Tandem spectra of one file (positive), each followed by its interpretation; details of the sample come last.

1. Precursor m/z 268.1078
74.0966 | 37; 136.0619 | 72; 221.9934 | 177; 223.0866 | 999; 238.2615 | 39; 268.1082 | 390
Ranked ion formulas (unconfirmed): C15H14N3O2+ (57% of fragment height). Mass differences fit CH3NO to 223.0866. By mass alone: 136.0619 C5H6N5+. Retention 81 s.

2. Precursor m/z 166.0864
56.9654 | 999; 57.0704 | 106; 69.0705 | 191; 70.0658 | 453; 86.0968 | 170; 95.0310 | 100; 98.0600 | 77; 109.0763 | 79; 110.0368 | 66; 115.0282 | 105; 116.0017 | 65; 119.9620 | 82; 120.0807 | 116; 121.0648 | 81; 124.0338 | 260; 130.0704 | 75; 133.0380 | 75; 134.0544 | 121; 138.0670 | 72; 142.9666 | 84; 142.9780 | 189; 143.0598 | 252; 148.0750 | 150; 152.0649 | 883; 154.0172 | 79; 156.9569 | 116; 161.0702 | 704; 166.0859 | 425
Tentative composition C9H12NO2+. Much of the strong signal is not assigned to this ion. Retention 133 s.

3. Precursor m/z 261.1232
68.0501 | 400 (C4H6N+); 70.0658 | 950 (C4H8N+); 86.0792 | 44; 98.0603 | 235 (C5H8NO+); 107.0494 | 296 (C7H7O+); 113.0711 | 62 (C5H9N2O+); 114.0555 | 37; 119.0500 | 47 (C8H7O+); 120.0809 | 578 (C8H10N+); 121.0646 | 44 (C8H9O+); 136.0756 | 999 (C8H10NO+); 154.0739 | 126 (C7H10N2O2+•); 155.0813 | 190 (C7H11N2O2+); 158.0964 | 38; 174.9802 | 40; 187.1227 | 100 (C12H15N2+); 215.1181 | 305 (C13H15N2O+); 224.8423 | 80; 233.1276 | 79 (C13H17N2O2+); 243.1135 | 76 (C14H15N2O2+); 261.1239 | 495 (precursor)
Likely cyclo(tyrosyl-prolyl), O=C1NC(Cc2ccc(O)cc2)C(=O)N2CCCC12 or a close isomer (C14H16N2O3, [M+H]+). Estimated probability 0.88. Retention 141 s.
Chance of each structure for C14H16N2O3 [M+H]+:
- cyclo(tyrosyl-prolyl), O=C1NC(Cc2ccc(O)cc2)C(=O)N2CCCC12 0.88
- none of these 0.12

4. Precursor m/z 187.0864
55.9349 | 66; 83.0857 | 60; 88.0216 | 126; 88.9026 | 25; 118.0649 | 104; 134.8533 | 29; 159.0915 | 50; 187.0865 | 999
The ion is C11H11N2O+. This scan alone may not settle the call. Retention 166 s.

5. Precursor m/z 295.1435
55.8897 | 33; 63.9276 | 37; 64.8849 | 40; 70.0407 | 54; 93.0708 | 35; 107.0495 | 106 (C7H7O+); 121.0650 | 999 (C8H9O+); 150.0914 | 444 (C9H12NO+); 157.0759 | 57 (C10H9N2+); 158.0593 | 44 (C10H8NO+); 171.0916 | 68 (C11H11N2+); 175.0867 | 63 (C10H11N2O+); 197.0943 | 197; 198.1024 | 242; 212.8627 | 42; 218.9518 | 102; 218.9784 | 225; 250.1324 | 46; 277.1350 | 106
Ion C18H19N2O2+, likely [M+H]+ of C18H18N2O2; structure open. Estimated probability 0.83. Retention 168 s.

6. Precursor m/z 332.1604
69.0701 | 45 (C5H9+); 85.0399 | 172 (C3H5N2O+); 85.0452 | 40; 86.0968 | 137 (C5H12N+); 94.0656 | 95 (C6H8N+); 96.0808 | 49 (C6H10N+); 113.1075 | 137 (C6H13N2+); 120.0439 | 55 (C7H6NO+); 141.1021 | 999 (C7H13N2O+); 146.0595 | 103 (C9H8NO+); 148.0394 | 43 (C8H6NO2+); 155.1178 | 44 (C8H15N2O+); 169.0975 | 215 (C8H13N2O2+); 174.0545 | 146 (C10H8NO2+); 211.0867 | 64 (C13H11N2O+); 211.1077 | 700 (C10H15N2O3+); 224.8360 | 111; 241.1346 | 41 (C15H17N2O+)
Tentative composition C17H22N3O4+. Estimated probability 0.70. Retention 187 s.

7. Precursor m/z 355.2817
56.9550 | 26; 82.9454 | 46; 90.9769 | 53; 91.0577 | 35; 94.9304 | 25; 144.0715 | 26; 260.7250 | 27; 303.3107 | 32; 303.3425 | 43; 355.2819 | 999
The ion is C19H40NaO4+. This ion alone may not settle the call. Retention 358 s.

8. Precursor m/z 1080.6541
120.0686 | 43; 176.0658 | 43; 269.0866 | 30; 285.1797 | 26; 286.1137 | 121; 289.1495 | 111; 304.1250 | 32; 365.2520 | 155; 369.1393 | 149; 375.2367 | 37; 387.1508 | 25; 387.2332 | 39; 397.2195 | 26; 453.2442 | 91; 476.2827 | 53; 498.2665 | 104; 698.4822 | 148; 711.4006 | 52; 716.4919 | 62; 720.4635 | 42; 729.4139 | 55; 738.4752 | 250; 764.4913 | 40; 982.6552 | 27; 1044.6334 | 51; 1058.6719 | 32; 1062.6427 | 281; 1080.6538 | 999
Mass differences fit H2O to 1062.6427, 2 H2O to 1044.6334. Retention 377 s.

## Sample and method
Sample origin: Bacillus subtilis
Mass spectrometer: Q Exactive HF
Preparation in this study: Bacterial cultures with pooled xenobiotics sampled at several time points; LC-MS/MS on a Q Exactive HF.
This injection: time: time point 3; treatment: control (no xenobiotics); method: Q Exactive HF
Title: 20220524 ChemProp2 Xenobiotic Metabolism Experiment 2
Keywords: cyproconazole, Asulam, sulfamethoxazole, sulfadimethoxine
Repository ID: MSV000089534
